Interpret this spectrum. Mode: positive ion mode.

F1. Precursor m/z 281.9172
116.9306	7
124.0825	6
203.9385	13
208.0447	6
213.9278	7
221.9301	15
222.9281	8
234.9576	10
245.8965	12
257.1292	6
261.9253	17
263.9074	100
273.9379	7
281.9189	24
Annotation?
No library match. Formula: undetermined. Mass differences fit H2O to 263.9074, 2 H2O to 245.8965. RT 1.8 min.

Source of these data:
Instrument: impact
This injection: run type: blank; method: LC-MS C18 positive ESI, maXis Impact
Tags: Chagas, fecal, Trypanosoma cruzi
Accession: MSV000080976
